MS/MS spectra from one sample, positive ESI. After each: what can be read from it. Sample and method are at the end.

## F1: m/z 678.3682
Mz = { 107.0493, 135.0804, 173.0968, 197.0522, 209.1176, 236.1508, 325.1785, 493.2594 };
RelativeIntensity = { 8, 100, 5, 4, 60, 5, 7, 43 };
label = ["C7H7O+", "C9H11O+", "C12H13O+", "", "C12H17O3+", "C10H22NO5+", "C21H25O3+", "C30H37O6+"]
Assignment: Tentatively CC(C)(c1ccc(OCC(O)CO)cc1)c1ccc(OCC(O)COc2ccc(C(C)(C)c3ccc(OCC(O)CO)cc3)cc2)cc1 (C39H48O9, [M+NH4]+). Likely class: Benzene and substituted derivatives. Eluted at 291 s.
Candidates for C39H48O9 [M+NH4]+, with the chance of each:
- CC(C)(c1ccc(OCC(O)CO)cc1)c1ccc(OCC(O)COc2ccc(C(C)(C)c3ccc(OCC(O)CO)cc3)cc2)cc1: 0.56
- COC(O)COc1ccc(C(C)(C)c2ccc(OCC(O)COc3ccc(C(C)(C)c4ccc(OCC(O)OC)cc4)cc3)cc2)cc1: 0.09
- something else: 0.35

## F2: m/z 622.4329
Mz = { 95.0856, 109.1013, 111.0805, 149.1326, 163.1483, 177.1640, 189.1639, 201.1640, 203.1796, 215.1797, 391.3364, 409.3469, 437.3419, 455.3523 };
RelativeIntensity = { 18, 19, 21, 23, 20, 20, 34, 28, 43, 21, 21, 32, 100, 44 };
label = ["C7H11+", "C8H13+", "C7H11O+", "C11H17+", "C12H19+", "C13H21+", "C14H21+", "C15H21+", "C15H23+", "C16H23+", "", "C29H45O+", "", "C30H47O3+"]
Assignment: Ion formula C35H60NO8+; adduct and structure open. Likely class: Prenol lipids. Eluted at 296 s.

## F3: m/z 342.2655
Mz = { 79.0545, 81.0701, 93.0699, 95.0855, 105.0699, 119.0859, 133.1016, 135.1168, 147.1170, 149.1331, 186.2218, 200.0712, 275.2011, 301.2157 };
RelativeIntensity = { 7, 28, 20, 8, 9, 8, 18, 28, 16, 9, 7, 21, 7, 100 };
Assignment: Best ion formula, uncertain: C19H36NO4+. A better scan would help confirm this. Eluted at 313 s.

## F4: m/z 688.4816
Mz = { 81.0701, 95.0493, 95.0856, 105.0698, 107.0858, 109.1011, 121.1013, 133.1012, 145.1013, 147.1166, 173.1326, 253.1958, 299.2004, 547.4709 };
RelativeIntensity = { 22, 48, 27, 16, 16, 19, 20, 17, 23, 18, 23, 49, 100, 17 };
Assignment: Low-mass fragments fit 173.1326 C13H17+, 147.1166 C11H15+, 145.1013 C11H13+, 133.1012 C10H13+, 121.1013 C9H13+, 109.1011 C8H13+, 107.0858 C8H11+, 105.0698 C8H9+, 95.0856 C7H11+, 95.0493 C6H7O+, 81.0701 C6H9+. Tentative formulas, best first: C40H66NO8+ (100% of fragment height). Eluted at 323 s.

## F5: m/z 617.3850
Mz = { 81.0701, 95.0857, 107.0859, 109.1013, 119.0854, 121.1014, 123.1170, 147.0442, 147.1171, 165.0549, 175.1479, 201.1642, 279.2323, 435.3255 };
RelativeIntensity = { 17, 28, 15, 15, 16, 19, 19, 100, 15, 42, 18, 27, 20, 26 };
label = ["C6H9+", "C7H11+", "C8H11+", "C8H13+", "C9H11+", "C9H13+", "C9H15+", "C9H7O2+", "C11H15+", "C9H9O3+", "C13H19+", "C15H21+", "C18H31O2+", "C30H43O2+"]
Assignment: Ion C39H53O6+, likely [M+H]+ of C39H52O6; structure open. Eluted at 324 s.

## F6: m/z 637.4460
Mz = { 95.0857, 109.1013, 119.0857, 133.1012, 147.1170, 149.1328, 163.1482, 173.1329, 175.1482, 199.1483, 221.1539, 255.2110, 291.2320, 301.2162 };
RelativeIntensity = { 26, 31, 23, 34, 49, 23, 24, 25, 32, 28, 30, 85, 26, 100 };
label = ["C7H11+", "C8H13+", "C9H11+", "C10H13+", "C11H15+", "C11H17+", "C12H19+", "C13H17+", "C13H19+", "C15H19+", "C14H21O2+", "C19H27+", "C19H31O2+", "C20H29O2+"]
Assignment: Best ion formula, uncertain: C40H61O6+. Eluted at 331 s.

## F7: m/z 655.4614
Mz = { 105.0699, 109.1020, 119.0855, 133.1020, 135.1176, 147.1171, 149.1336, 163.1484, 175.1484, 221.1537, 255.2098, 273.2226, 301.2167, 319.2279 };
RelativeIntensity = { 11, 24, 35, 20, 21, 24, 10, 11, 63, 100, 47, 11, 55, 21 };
label = ["C8H9+", "C8H13+", "C9H11+", "C10H13+", "C10H15+", "C11H15+", "C11H17+", "C12H19+", "C13H19+", "C14H21O2+", "C19H27+", "C19H29O+", "C20H29O2+", "C20H31O3+"]
Assignment: Best ion formula, uncertain: C40H63O7+. This ion alone may not settle the call. Eluted at 332 s.

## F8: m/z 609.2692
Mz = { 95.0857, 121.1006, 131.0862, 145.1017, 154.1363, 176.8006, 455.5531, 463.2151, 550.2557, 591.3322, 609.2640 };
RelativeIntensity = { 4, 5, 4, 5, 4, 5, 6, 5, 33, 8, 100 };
label = ["C7H11+", "C9H13+", "C10H11+", "C11H13+", "", "", "", "", "", "", "C32H42NaO10+ precursor"]
Assignment: Best ion formula, uncertain: C32H42NaO10+. Eluted at 345 s.
Candidates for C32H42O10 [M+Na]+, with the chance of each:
- Isoyuanhuadine, C=C(C)C12OC3(C=CC=CCCCCC)OC1C1C4OC4(CO)C(O)C4(O)C(=O)C(C)=CC4C1(O3)C(C)C2OC(C)=O: 0.42
- something else: 0.58

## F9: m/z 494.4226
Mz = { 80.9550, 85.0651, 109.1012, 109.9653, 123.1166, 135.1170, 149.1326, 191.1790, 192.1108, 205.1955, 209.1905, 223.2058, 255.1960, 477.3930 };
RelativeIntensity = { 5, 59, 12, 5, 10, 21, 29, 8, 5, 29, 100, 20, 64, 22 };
label = ["", "C5H9O+", "C8H13+", "", "C9H15+", "C10H15+", "C11H17+", "C14H23+", "", "C15H25+", "C14H25O+", "C15H27O+", "C15H27O3+", "C30H53O4+"]
Assignment: Ion C30H56NO4+, likely [M+NH4]+ of C30H52O4; structure open. Eluted at 354 s.

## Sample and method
Organism or sample type: Cucumis melo
Acquired on: Q Exactive
Study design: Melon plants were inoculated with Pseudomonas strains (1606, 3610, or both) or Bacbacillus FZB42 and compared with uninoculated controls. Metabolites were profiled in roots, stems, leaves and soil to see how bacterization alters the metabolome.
Material: root
Treatment: Pseudomonas 1606
Data set: bacterized plants
Tags: Bacterized plants
Repository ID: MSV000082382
